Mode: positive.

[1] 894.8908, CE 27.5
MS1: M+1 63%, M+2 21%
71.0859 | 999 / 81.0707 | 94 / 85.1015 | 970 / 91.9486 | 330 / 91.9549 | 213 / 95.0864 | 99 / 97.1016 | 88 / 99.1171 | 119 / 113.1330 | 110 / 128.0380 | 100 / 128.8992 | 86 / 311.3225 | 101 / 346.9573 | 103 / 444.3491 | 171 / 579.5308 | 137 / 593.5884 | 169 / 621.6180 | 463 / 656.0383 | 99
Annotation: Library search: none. No formula scored well. Small ions: 113.1330 C8H17+, 99.1171 C7H15+, 97.1016 C7H13+, 95.0864 C7H11+, 85.1015 C6H13+, 81.0707 C6H9+, 71.0859 C5H11+. RT 1350 s.

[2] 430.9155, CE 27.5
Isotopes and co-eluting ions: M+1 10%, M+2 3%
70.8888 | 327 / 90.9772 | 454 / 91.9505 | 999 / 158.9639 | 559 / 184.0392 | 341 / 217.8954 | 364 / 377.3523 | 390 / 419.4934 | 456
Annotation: Reads as inorganic or metal-containing ion. Estimated probability 0.65. RT 1348 s.

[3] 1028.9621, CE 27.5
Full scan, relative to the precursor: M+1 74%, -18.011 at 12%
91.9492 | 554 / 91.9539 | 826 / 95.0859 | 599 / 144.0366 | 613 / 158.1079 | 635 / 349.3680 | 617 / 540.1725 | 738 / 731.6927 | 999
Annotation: Ion formula probably C66H126NO6+. A better scan would help confirm this. RT 1346 s.

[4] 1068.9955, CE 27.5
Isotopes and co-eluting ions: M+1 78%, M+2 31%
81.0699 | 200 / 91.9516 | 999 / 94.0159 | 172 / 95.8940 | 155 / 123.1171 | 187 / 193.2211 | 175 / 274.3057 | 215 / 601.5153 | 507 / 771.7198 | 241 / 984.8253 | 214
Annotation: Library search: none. No formula scored well. Small ions: 123.1171 C9H15+, 81.0699 C6H9+. RT 1350 s.

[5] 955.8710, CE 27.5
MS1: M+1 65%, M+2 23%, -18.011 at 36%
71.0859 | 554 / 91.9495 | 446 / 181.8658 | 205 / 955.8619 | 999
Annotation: Ion formula probably C60H116NaO6+. This ion alone may not settle the call. RT 1348 s.

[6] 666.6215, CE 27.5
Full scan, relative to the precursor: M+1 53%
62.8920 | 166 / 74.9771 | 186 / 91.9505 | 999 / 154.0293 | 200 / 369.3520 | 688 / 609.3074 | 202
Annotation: Ion formula C45H80NO2+; adduct and structure open. A better scan would help confirm this. Some main peaks are unassigned, so the spectrum may be mixed. RT 1346 s.

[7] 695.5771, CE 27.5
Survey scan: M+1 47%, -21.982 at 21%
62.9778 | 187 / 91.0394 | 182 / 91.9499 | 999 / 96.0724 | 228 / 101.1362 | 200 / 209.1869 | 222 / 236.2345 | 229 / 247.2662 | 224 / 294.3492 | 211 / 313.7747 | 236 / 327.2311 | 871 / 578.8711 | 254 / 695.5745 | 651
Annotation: Ion formula probably C47H76NaO2+. This ion alone may not settle the call. Some main peaks are unassigned, so the spectrum may be mixed. RT 1350 s.

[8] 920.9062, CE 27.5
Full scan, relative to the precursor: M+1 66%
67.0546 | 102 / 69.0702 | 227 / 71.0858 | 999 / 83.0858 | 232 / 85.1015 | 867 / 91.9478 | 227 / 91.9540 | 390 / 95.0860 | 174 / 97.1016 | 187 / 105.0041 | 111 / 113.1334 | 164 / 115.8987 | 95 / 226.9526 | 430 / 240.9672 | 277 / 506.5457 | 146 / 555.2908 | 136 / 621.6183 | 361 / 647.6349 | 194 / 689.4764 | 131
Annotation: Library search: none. No formula scored well. Small ions: 113.1334 C8H17+, 97.1016 C7H13+, 95.0860 C7H11+, 85.1015 C6H13+, 83.0858 C6H11+, 71.0858 C5H11+, 69.0702 C5H9+, 67.0546 C5H7+. RT 1351 s.

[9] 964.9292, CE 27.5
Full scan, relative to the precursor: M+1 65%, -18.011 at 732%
71.0857 | 474 = C5H11+ / 81.0701 | 260 = C6H9+ / 83.0858 | 330 = C6H11+ / 91.9539 | 999 / 95.0861 | 498 = C7H11+ / 97.1017 | 443 = C7H13+ / 109.1018 | 449 = C8H13+ / 279.9511 | 270 / 323.9212 | 310 / 352.3816 | 285 / 556.0504 | 343 / 559.1266 | 347 / 691.6586 | 799 = C45H87O4+ / 874.1999 | 332 / 893.2424 | 332
Annotation: Ion formula C61H122NO6+; adduct and structure open. Likely class: Glycerolipids. A better scan would help confirm this. Estimated probability 0.97. RT 1348 s.

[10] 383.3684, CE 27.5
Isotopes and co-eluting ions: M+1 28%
81.0705 | 557 = C6H9+ / 91.1278 | 198 / 91.9507 | 343 / 95.0863 | 273 = C7H11+ / 109.1024 | 179 = C8H13+ / 111.1179 | 188 = C8H15+ / 131.1081 | 167 / 135.1182 | 296 = C10H15+ / 147.1174 | 337 = C11H15+ / 149.1334 | 203 = C11H17+ / 161.1335 | 456 = C12H17+ / 162.9558 | 175 / 169.0182 | 164 / 189.1655 | 211 = C14H21+ / 283.7977 | 227 / 301.2912 | 217 = C22H37+ (loss of C6H10) / 333.2494 | 182 / 351.2850 | 177 / 358.0160 | 191 / 383.3714 | 999 = C28H47+ (precursor)
Annotation: Ion formula probably C28H47+. Estimated probability 0.55. RT 1346 s.
Chance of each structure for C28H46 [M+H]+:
  CC(C)=CCCC(C)C1CCC2C3CC=C4CC(C)CCC4(C)C3CCC12C (0.06)
  C=CC1CCC2(C)C(=CCC3C2CCC2(C)C(CCCCC(C)C)CCC32)C1 (0.04)
  CC(C)CC=CC(C)C1CCC2C3CC=C4CC(C)CCC4(C)C3CCC12C (0.03)
  none of these (0.87)

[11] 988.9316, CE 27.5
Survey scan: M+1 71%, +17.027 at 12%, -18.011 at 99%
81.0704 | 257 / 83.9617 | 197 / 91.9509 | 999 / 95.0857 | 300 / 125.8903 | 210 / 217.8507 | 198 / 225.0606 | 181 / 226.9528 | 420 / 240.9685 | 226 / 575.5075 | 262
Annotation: Ion formula C63H122NO6+; adduct and structure open. A better scan would help confirm this. Some main peaks are unassigned, so the spectrum may be mixed. RT 1347 s.

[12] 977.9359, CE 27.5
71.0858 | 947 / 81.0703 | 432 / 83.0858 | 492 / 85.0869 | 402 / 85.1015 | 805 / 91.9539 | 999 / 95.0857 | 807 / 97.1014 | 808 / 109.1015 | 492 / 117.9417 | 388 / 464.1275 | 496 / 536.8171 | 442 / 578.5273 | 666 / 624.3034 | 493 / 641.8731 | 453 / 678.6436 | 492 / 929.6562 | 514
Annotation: Ion formula probably C62H122NO6+. Likely class: Glycerolipids. What was isolated is the M+1 isotope of that ion. Estimated probability 0.88. The spectrum may be mixed. RT 1348 s.

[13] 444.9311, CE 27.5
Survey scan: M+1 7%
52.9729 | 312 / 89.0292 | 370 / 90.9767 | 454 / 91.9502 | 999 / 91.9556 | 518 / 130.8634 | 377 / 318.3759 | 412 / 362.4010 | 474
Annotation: Reads as inorganic or metal-containing ion. Estimated probability 0.65. RT 1346 s.

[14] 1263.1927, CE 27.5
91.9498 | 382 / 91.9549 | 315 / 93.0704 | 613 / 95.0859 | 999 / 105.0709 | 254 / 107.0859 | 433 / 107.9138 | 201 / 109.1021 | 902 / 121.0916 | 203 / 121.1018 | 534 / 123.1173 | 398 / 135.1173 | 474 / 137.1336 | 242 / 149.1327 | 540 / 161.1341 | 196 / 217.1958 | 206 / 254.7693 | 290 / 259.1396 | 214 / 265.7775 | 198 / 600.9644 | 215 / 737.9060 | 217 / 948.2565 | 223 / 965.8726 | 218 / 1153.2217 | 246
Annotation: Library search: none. No formula scored well. Small ions: 161.1341 C12H17+, 149.1327 C11H17+, 137.1336 C10H17+, 135.1173 C10H15+, 123.1173 C9H15+, 121.1018 C9H13+, 109.1021 C8H13+, 107.0859 C8H11+, 105.0709 C8H9+, 95.0859 C7H11+, 93.0704 C7H9+. RT 1345 s.

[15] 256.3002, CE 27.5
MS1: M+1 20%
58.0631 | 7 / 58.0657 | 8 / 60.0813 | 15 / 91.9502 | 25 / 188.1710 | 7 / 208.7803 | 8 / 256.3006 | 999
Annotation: Ion formula C17H38N+; adduct and structure open. A better scan would help confirm this. RT 1344 s.

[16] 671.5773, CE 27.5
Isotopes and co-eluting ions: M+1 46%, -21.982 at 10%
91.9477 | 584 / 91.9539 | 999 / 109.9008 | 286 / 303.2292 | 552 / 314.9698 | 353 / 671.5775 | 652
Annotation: Reads as inorganic or metal-containing ion. Estimated probability 0.80. RT 1348 s.

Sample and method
Organism: Mus musculus
Mass spectrometer: Thermo Q Exactive Orbitrap
Sample: treatment: vehicle; material: blood plasma; medium: control diet; chromatography: Reversed phase; Thermo Acclaim C30 (150 x 2.1mm,3um); diet: ctrl; sample source: Plasma
Data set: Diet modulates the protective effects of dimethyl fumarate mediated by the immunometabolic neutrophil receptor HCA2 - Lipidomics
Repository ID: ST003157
